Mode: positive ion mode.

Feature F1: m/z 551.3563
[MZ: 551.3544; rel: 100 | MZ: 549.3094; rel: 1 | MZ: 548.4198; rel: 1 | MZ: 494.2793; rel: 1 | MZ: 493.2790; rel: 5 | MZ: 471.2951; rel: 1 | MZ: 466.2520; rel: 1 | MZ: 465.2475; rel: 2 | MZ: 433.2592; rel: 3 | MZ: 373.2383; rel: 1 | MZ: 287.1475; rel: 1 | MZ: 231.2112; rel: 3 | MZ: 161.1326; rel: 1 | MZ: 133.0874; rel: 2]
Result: C29H52NaO8+; most likely C29H52O8 as [M+Na]+. No structure assigned. Another ion of the same compound would help confirm this. Confidence 0.77. Elutes at 384 s.
Peak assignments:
551.3544: C29H52NaO8+ (precursor)
493.2790: C25H42NaO8+ (C4H10 lost)
471.2951: C25H43O8+ (C4H9Na lost)
466.2520: C23H39NaO8+•
465.2475: C23H38NaO8+ (C6H14 lost)
231.2112: C17H27+
161.1326: C12H17+

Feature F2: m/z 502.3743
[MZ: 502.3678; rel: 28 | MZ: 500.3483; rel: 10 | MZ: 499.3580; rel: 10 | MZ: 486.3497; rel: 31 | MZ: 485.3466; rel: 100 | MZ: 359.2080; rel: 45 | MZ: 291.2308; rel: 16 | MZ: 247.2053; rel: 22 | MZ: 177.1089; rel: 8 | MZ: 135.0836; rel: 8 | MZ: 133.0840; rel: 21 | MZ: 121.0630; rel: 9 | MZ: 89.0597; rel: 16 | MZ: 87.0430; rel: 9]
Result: Tentative composition C27H52NO7+. A better scan would help confirm this. Confidence 0.82. Elutes at 385 s.
Peak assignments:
502.3678: C27H52NO7+ (precursor)
485.3466: C27H49O7+ (NH3 lost)
359.2080: C18H31O7+
247.2053: C17H27O+
87.0430: C4H7O2+
Chance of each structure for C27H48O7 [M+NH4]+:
27% CCCCCCCCCc1ccc(OCCOCCOCCOCCOCCOCCO)cc1
21% CCCCCCCCCc1ccccc1OCCOCCOCCOCCOCCOCCO
52% not listed

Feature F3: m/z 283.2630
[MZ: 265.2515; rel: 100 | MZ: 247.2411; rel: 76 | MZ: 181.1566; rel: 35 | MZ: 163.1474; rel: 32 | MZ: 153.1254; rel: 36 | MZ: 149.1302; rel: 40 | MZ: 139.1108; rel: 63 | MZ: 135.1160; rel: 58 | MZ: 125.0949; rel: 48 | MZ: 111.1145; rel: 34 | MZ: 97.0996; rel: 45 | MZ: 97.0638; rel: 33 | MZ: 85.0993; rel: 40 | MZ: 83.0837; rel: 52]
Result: Composition C18H35O2+; not identified further. A better scan would help confirm this. Some main peaks are unassigned, so the spectrum may be mixed. Elutes at 386 s.

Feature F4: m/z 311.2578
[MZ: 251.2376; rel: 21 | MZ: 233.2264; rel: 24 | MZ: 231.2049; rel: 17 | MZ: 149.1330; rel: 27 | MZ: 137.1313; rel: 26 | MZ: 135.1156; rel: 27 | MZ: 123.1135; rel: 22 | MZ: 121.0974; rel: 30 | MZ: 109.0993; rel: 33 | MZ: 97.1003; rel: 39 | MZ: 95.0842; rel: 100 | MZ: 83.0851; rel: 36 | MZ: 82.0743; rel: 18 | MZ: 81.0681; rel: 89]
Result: Composition C19H35O3+; not identified further. A better scan would help confirm this. Elutes at 387 s.

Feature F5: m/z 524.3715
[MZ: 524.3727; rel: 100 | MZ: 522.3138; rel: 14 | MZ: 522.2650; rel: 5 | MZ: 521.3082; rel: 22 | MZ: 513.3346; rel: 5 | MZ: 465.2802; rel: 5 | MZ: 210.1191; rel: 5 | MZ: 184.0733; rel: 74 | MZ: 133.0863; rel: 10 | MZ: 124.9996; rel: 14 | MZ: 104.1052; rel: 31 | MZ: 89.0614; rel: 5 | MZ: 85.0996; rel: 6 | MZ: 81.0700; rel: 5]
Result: Composition C26H55NO7P+; not identified further. A better scan would help confirm this. Confidence 0.98. Elutes at 387 s.
Peak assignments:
524.3727: C26H55NO7P+ (precursor)
184.0733: C5H15NO4P+
124.9996: C2H6O4P+
81.0700: C6H9+

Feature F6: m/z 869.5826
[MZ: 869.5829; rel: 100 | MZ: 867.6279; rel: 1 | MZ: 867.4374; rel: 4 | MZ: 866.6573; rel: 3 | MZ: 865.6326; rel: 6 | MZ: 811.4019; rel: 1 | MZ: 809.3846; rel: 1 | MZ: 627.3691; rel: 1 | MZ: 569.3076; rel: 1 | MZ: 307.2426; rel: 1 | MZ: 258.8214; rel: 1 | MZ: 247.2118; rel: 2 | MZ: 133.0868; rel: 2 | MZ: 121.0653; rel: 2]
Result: Tentative composition C42H86NaO16+. Another ion of the same compound would help confirm this. Elutes at 388 s.

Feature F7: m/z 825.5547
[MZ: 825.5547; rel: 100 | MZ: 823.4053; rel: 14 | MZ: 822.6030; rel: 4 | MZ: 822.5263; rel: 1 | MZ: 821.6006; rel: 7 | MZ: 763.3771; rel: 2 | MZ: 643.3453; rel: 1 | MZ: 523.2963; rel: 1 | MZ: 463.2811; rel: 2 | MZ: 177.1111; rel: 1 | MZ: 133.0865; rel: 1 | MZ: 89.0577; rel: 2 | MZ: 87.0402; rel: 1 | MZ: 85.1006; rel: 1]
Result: Tentative composition C40H82NaO15+. Another ion of the same compound would help confirm this. Elutes at 388 s.

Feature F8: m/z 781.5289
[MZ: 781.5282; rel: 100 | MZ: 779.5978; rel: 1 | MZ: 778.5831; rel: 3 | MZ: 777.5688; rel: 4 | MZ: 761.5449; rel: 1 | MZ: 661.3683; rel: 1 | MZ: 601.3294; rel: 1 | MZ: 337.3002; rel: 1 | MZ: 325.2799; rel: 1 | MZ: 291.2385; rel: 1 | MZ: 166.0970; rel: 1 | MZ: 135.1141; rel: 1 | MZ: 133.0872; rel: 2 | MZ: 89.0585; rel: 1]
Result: Tentative composition C38H78NaO14+. Another ion of the same compound would help confirm this. Elutes at 389 s.

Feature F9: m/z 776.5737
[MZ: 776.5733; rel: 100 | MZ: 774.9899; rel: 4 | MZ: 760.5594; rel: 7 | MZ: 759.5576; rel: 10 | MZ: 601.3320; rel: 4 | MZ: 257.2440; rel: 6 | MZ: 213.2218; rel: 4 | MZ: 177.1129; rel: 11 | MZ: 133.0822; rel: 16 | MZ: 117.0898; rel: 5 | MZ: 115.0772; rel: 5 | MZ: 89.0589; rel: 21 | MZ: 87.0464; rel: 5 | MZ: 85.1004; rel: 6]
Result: C38H82NO14+; most likely C38H78O14 as [M+NH4]+. No structure assigned. Elutes at 389 s.

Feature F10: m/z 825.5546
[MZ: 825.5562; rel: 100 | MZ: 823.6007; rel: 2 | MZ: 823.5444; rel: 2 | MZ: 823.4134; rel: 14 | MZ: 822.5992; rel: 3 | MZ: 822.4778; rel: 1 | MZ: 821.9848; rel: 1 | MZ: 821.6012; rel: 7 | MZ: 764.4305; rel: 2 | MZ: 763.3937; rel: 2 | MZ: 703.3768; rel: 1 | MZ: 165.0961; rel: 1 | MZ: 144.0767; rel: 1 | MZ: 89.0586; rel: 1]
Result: Tentative composition C40H82NaO15+. Another ion of the same compound would help confirm this. Elutes at 390 s.

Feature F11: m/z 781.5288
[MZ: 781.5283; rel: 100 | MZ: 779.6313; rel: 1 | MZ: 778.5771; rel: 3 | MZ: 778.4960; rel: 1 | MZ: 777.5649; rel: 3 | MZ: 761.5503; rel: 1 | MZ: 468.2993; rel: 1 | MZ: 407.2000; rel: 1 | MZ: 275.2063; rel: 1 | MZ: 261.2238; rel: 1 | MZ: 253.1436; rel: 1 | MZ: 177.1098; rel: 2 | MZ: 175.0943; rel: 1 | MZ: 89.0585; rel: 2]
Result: Tentative composition C38H78NaO14+. Another ion of the same compound would help confirm this. Elutes at 391 s.

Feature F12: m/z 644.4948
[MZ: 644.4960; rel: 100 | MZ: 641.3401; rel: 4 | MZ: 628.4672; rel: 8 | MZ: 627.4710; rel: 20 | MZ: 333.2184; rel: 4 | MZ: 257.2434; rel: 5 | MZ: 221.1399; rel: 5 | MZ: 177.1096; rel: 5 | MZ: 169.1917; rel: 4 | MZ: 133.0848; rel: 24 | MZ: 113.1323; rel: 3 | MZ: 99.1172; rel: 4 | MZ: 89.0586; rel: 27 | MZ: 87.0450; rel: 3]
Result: [M+NH4]+ of C32H66O11; a weak lead is CCCCCCCCCCCCOCCOCCOCCOCCOCCOCCOCCOCCOCCOCCO or something close to it. A better scan would help confirm this. Confidence 0.62. Elutes at 392 s.
Peak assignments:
644.4960: C32H70NO11+ (precursor)
333.2184: C24H29O+
221.1399: C13H19NO2+•
133.0848: C6H13O3+
113.1323: C8H17+
99.1172: C7H15+
89.0586: C4H9O2+
Chance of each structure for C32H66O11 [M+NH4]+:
62% CCCCCCCCCCCCOCCOCCOCCOCCOCCOCCOCCOCCOCCOCCO
38% not listed

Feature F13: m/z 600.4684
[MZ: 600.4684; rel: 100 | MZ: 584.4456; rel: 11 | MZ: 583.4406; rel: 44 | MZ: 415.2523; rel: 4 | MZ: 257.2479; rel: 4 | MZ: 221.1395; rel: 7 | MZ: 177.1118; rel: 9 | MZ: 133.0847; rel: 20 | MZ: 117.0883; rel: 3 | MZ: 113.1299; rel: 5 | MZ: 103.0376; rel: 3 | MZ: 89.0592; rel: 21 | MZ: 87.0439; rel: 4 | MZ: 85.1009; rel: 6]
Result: [M+NH4]+ of C30H62O10; a weak lead is Polidocanol, CCCCCCCCCCCCOCCOCCOCCOCCOCCOCCOCCOCCOCCO or something close to it. Likely class: Organooxygen compounds. Confidence 0.54. Elutes at 393 s.
Peak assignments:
600.4684: C30H66NO10+ (precursor)
583.4406: C30H63O10+ (NH3 lost)
415.2523: C18H39O10+
257.2479: C16H33O2+
221.1395: C13H19NO2+•
177.1118: C8H17O4+
133.0847: C6H13O3+
89.0592: C4H9O2+
87.0439: C4H7O2+
85.1009: C6H13+
Chance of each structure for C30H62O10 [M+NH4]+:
54% Polidocanol, CCCCCCCCCCCCOCCOCCOCCOCCOCCOCCOCCOCCOCCO
46% not listed

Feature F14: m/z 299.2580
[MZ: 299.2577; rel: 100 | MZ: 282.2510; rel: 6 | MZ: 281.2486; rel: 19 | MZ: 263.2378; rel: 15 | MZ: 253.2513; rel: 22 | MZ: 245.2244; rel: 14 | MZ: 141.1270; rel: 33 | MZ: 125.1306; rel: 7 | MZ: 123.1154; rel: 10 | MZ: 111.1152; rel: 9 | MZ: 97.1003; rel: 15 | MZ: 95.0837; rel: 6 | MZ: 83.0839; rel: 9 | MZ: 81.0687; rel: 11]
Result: C18H35O3+; most likely C18H34O3 as [M+H]+. No structure assigned. Confidence 0.88. Elutes at 396 s.
Peak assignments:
299.2577: C18H35O3+ (precursor)
281.2486: C18H33O2+ (H2O lost)
263.2378: C18H31O+ (2 H2O lost)
253.2513: C17H33O+ (CH2O2 lost)
245.2244: C18H29+ (3 H2O lost)
141.1270: C9H17O+
97.1003: C7H13+
81.0687: C6H9+
Chance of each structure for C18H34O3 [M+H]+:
26% 10-Oxooctadecanoic acid, CCCCCCCCC(=O)CCCCCCCCC(=O)O
5% FA 18:1+1O, CCCCCCCCC1OC1CCCCCCCC(=O)O
69% not listed

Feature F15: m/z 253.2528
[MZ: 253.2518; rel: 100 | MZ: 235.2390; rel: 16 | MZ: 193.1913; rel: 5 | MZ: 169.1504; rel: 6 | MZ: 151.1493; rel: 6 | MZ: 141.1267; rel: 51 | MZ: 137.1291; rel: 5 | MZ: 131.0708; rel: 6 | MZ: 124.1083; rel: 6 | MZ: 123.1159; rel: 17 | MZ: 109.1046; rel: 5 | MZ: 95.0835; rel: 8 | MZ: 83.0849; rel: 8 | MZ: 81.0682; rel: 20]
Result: Composition C17H33O+; not identified further. A better scan would help confirm this. Confidence 0.94. Elutes at 398 s.
Peak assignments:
253.2518: C17H33O+ (precursor)
141.1267: C9H17O+
123.1159: C9H15+
83.0849: C6H11+
Chance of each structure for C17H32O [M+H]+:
14% 4-(4-pentylcyclohexyl)cyclohexan-1-ol, CCCCCC1CCC(C2CCC(O)CC2)CC1
86% not listed

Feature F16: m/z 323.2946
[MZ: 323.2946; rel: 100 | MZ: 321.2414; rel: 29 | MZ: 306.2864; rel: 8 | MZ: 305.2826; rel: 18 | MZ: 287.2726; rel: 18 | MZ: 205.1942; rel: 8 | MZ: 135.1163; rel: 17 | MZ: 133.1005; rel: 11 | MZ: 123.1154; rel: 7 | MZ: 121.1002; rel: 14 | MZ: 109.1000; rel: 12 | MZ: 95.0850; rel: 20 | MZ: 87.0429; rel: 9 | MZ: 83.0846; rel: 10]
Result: Composition C21H39O2+; not identified further. Confidence 0.99. Elutes at 399 s.
Peak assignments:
323.2946: C21H39O2+ (precursor)
305.2826: C21H37O+ (H2O lost)
287.2726: C21H35+ (2 H2O lost)
205.1942: C15H25+
135.1163: C10H15+
133.1005: C10H13+
121.1002: C9H13+
109.1000: C8H13+
95.0850: C7H11+
87.0429: C4H7O2+
83.0846: C6H11+

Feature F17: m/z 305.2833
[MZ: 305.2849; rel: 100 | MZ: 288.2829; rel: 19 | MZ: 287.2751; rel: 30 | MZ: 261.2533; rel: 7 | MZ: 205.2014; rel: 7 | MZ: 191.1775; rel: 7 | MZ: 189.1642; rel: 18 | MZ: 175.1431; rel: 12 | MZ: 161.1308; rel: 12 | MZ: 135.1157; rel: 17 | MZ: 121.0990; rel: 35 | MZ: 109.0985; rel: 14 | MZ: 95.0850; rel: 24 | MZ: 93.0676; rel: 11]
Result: Composition C21H37O+; not identified further. A better scan would help confirm this. Elutes at 400 s.

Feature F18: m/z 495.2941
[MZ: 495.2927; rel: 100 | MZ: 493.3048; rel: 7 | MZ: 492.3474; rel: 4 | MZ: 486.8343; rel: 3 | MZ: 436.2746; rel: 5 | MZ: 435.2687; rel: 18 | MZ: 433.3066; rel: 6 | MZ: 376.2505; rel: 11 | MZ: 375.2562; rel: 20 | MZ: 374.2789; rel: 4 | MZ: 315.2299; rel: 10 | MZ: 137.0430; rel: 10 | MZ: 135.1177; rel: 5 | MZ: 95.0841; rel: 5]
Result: Tentative composition C25H44NaO8+. A better scan would help confirm this. Elutes at 401 s.

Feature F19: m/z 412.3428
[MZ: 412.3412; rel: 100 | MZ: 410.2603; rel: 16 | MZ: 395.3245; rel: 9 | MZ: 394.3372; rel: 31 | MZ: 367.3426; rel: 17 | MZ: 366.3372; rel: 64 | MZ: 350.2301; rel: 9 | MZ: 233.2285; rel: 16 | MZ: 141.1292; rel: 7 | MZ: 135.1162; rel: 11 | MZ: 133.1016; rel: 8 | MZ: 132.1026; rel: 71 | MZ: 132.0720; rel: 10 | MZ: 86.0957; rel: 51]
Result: Composition C24H46NO4+; not identified further. A better scan would help confirm this. Confidence 0.97. Elutes at 401 s.
Peak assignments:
412.3412: C24H46NO4+ (precursor)
366.3372: C23H44NO2+ (CH2O2 lost)
135.1162: C10H15+
133.1016: C10H13+
132.1026: C6H14NO2+
86.0957: C5H12N+

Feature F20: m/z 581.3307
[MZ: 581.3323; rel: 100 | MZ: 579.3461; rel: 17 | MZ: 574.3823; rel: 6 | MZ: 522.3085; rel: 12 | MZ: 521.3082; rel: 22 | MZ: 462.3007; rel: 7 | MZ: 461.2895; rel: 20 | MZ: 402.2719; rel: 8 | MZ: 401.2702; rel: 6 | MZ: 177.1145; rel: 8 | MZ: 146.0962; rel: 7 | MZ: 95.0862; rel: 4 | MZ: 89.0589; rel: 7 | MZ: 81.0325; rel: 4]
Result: Tentative composition C31H49O10+. A better scan would help confirm this. Elutes at 401 s.

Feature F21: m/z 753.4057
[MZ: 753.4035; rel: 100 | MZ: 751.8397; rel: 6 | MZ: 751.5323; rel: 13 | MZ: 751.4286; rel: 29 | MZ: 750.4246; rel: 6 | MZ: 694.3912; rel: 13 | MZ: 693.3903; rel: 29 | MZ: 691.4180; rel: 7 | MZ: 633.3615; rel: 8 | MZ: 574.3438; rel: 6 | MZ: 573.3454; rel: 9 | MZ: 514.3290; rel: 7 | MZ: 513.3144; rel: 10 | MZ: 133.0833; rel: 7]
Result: Formula: undetermined. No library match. Elutes at 402 s.

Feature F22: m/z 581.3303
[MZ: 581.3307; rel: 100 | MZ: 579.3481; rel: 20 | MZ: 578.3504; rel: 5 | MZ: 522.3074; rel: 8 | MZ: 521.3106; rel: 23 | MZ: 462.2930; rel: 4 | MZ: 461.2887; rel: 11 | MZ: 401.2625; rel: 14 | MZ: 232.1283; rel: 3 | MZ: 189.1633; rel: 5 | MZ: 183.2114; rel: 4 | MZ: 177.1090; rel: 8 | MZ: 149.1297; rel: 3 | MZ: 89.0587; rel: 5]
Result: Tentative composition C31H49O10+. A better scan would help confirm this. Elutes at 402 s.

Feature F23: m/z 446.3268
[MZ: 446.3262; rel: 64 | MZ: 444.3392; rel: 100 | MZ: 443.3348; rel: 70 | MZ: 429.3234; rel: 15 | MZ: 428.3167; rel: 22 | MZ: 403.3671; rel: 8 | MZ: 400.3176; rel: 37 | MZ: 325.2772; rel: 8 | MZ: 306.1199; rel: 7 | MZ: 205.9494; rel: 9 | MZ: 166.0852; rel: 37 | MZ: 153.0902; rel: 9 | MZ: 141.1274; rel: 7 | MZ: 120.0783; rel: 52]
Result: Composition C27H44NO4+; not identified further. Elutes at 402 s.

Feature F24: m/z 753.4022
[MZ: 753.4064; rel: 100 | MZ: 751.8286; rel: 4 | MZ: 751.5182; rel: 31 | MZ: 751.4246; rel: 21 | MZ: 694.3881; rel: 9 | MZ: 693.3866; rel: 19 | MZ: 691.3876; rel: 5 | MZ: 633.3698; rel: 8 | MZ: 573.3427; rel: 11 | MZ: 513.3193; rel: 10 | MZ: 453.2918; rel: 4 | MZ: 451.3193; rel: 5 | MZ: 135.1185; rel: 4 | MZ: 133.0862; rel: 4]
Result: By mass alone: 133.0862 C6H13O3+. Formula: undetermined. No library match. Elutes at 402 s.

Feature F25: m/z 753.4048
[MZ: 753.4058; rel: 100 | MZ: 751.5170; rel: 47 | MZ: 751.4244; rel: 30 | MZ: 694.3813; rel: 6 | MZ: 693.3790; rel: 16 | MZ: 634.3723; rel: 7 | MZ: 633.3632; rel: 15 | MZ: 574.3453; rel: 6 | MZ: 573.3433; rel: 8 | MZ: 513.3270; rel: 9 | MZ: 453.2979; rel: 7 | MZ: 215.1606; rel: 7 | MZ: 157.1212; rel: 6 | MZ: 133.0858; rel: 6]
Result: Neutral losses: C2H4O2 to 693.3790, C6H12O6 to 573.3433. Formula: undetermined. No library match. Elutes at 403 s.

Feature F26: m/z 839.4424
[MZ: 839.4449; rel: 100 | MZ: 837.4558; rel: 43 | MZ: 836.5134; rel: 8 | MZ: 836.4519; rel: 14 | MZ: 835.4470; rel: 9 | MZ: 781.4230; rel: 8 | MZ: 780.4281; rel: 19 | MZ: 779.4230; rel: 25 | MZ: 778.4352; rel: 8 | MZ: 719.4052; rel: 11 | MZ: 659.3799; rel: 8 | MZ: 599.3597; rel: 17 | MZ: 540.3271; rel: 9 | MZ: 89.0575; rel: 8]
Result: Neutral losses: C2H4O2 to 779.4230, C6H12O6 to 659.3799. Formula: undetermined. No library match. Elutes at 403 s.

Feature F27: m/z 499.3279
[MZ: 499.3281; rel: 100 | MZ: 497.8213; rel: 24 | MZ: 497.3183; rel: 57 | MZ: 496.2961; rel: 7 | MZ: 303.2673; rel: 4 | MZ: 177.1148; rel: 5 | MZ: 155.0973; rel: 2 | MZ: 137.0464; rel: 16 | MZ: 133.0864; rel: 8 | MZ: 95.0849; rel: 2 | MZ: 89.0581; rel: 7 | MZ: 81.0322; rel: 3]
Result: Tentative composition C28H43N4O4+. The call may need more than this one scan. Elutes at 404 s.

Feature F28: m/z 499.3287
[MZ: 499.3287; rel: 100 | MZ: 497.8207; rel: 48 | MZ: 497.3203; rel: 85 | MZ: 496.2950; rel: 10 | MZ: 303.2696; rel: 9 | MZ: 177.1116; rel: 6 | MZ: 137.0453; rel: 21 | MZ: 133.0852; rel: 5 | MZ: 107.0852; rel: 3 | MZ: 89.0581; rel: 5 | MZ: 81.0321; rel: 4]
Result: Tentative composition C28H43N4O4+. The call may need more than this one scan. Elutes at 405 s.

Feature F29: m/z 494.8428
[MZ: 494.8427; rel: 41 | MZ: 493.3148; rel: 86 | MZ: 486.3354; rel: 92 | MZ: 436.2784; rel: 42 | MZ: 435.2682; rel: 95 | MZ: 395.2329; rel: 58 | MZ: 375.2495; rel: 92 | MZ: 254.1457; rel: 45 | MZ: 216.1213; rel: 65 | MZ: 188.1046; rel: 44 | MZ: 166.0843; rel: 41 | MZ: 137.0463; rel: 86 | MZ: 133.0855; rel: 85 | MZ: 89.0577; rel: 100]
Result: Formula: undetermined. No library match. Elutes at 405 s.

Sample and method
Sample origin: Homo sapiens
MS platform: maXis
Study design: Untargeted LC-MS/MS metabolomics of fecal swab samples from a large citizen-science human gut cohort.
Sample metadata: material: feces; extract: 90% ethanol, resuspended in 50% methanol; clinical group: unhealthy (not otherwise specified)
Dataset: AmericanGut3K dataset
Keywords: Fecal
